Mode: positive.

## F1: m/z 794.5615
peak_list = [(57.0707, 27, "C4H9+"), (59.0499, 11, "C3H7O+"), (71.0862, 55, "C5H11+"), (73.0655, 5, "C4H9O+"), (85.1017, 10, "C6H13+"), (87.0447, 100, "C4H7O2+"), (89.0603, 50, "C4H9O2+"), (91.0548, 55, "C7H7+"), (104.1076, 5), (107.0707, 4, "C4H11O3+"), (113.0600, 9, "C6H9O2+"), (117.0914, 9, "C6H13O2+"), (130.0864, 5), (131.0704, 19, "C6H11O3+"), (133.0861, 31, "C6H13O3+"), (171.1747, 10, "C11H23O+"), (175.0964, 14, "C8H15O4+"), (177.1123, 15, "C8H17O4+"), (219.1232, 10, "C10H19O5+"), (229.2166, 8, "C14H29O2+"), (794.5604, 23, "precursor")]
Call: Tentative composition C41H80NO13+. Eluted at 785 s.

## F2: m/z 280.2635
peak_list = [(74.0339, 3), (81.0706, 6, "C6H9+"), (83.0862, 9, "C6H11+"), (93.0705, 4, "C7H9+"), (95.0861, 16, "C7H11+"), (97.1016, 6, "C7H13+"), (109.1017, 9, "C8H13+"), (114.0918, 4, "C6H12NO+"), (121.1013, 6, "C9H13+"), (123.1172, 6, "C9H15+"), (133.1015, 3, "C10H13+"), (135.1172, 3, "C10H15+"), (137.1335, 4, "C10H17+"), (149.1327, 8, "C11H17+"), (163.1480, 5, "C12H19+"), (184.1702, 4, "C11H22NO+"), (219.0564, 4), (220.0606, 7), (221.0217, 3), (221.2261, 5), (241.9114, 3), (245.2268, 21, "C18H29+"), (263.2370, 26), (270.0360, 3), (280.2637, 100, "precursor")]
Call: Ion formula C18H34NO+; adduct and structure open. Class: Fatty Acyls. Eluted at 777 s.

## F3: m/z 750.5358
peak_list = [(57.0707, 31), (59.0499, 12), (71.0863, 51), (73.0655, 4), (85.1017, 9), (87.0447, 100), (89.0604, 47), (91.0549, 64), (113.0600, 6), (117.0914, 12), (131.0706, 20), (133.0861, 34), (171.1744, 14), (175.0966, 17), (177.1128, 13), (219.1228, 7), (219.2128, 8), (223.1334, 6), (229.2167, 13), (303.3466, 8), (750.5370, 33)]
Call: Ranked ion formulas (unconfirmed): C39H76NO12+, score 0.68. Assuming C39H76NO12+: peaks explained: 229.2167 C14H29O2+, 223.1334 C13H19O3+, 219.1228 C10H19O5+, 177.1128 C8H17O4+, 175.0966 C8H15O4+, 171.1744 C11H23O+, 133.0861 C6H13O3+, 131.0706 C6H11O3+, 117.0914 C6H13O2+, 113.0600 C6H9O2+, 91.0549 C7H7+, 89.0604 C4H9O2+, 87.0447 C4H7O2+, 85.1017 C6H13+, 73.0655 C4H9O+, 71.0863 C5H11+, 59.0499 C3H7O+, 57.0707 C4H9+. Eluted at 788 s.

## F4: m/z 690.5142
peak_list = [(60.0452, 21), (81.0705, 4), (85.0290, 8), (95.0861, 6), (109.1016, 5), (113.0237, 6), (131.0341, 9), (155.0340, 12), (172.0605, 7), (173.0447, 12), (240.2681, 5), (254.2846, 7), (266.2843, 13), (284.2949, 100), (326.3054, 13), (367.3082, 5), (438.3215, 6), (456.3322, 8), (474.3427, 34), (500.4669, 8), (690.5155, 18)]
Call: Small ions: 113.0237 C5H5O3+, 109.1016 C8H13+, 95.0861 C7H11+, 85.0290 C4H5O2+, 60.0452 C2H6NO+. Eluted at 780 s.

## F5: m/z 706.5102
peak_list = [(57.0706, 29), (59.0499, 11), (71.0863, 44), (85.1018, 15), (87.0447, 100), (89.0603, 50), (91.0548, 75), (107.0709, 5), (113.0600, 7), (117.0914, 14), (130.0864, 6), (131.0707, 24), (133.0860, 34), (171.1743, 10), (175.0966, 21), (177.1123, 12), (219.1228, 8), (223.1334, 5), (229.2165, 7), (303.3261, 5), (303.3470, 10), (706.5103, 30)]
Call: Ranked ion formulas (unconfirmed): C37H72NO11+, score 0.73. Assuming C37H72NO11+: main product ions: 229.2165 C14H29O2+, 223.1334 C13H19O3+, 219.1228 C10H19O5+, 175.0966 C8H15O4+, 171.1743 C11H23O+, 131.0707 C6H11O3+, 117.0914 C6H13O2+, 113.0600 C6H9O2+, 107.0709 C4H11O3+, 91.0548 C7H7+, 87.0447 C4H7O2+, 85.1018 C6H13+, 71.0863 C5H11+, 59.0499 C3H7O+, 57.0706 C4H9+. Eluted at 792 s.

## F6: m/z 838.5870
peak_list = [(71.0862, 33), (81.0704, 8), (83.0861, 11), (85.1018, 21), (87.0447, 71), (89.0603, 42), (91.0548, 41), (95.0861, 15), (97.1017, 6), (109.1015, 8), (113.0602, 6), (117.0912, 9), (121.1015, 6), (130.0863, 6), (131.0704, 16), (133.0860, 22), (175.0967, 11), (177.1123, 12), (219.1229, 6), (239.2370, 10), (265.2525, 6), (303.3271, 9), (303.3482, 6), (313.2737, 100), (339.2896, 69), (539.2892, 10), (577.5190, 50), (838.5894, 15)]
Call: Small ions: 121.1015 C9H13+, 117.0912 C6H13O2+, 113.0602 C6H9O2+, 109.1015 C8H13+, 97.1017 C7H13+, 95.0861 C7H11+, 91.0548 C7H7+, 89.0603 C4H9O2+, 87.0447 C4H7O2+, 85.1018 C6H13+, 83.0861 C6H11+, 81.0704 C6H9+, 71.0862 C5H11+. Often a marker: 91.0548 (benzyl or tropylium), 89.0603 (polyethylene glycol unit); isomers are possible. Eluted at 783 s.

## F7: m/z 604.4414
peak_list = [(57.0706, 30, "C4H9+"), (59.0499, 14, "C3H7O+"), (71.0862, 74, "C5H11+"), (87.0447, 100, "C4H7O2+"), (89.0602, 34), (91.0548, 95, "C7H7+"), (101.0603, 5, "C5H9O2+"), (103.0760, 8, "C5H11O2+"), (113.1330, 8, "C8H17+"), (117.0703, 5, "C9H9+"), (117.0914, 4, "C6H13O2+"), (131.0704, 32, "C6H11O3+"), (133.0861, 27), (163.0759, 7, "C10H11O2+"), (171.1744, 11, "C11H23O+"), (175.0968, 24, "C8H15O4+"), (177.1125, 11), (177.1275, 31, "C12H17O+"), (207.1021, 14, "C12H15O3+"), (215.2004, 5), (219.1230, 8, "C10H19O5+"), (223.1333, 10, "C13H19O3+"), (263.1646, 25, "C16H23O3+"), (303.3393, 43), (348.6579, 4), (417.2479, 14), (604.4405, 31, "precursor")]
Call: Tentative composition C32H62NO9+. The call may need more than this one scan. Eluted at 780 s.
Structure candidates for C32H58O9 [M+NH4]+, most likely first: 0.29 CCCCCCCCCc1ccc(OCCOCCOCCOCCOCCOCCOCCOCCOC)cc1 | 0.71 not listed

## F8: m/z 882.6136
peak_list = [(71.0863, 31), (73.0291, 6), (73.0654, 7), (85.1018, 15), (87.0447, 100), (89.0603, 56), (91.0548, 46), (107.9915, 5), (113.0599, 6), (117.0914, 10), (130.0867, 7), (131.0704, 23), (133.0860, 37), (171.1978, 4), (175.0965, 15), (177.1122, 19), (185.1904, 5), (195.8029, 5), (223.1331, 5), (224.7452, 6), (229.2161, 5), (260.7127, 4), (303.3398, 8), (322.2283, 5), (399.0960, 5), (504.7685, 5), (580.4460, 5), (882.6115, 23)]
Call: Small ions: 130.0867 C6H12NO2+, 117.0914 C6H13O2+, 113.0599 C6H9O2+, 91.0548 C7H7+, 89.0603 C4H9O2+, 87.0447 C4H7O2+, 85.1018 C6H13+, 73.0654 C4H9O+, 73.0291 C3H5O2+, 71.0863 C5H11+. Often a marker: 91.0548 (benzyl or tropylium), 89.0603 (polyethylene glycol unit); isomers are possible. Eluted at 780 s.

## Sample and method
Instrument: Orbitrap QExactive HF
Preparation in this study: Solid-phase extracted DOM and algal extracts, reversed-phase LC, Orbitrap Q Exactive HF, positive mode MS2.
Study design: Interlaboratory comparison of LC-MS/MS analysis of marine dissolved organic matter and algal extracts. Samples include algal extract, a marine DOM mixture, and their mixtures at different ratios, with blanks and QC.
Run type: standard
Material: Suwannee River NOM reference standard
Data set: DOM Interlab-LCMS 2021 - lab15
Tags: DOM, Interlab Study
Accession: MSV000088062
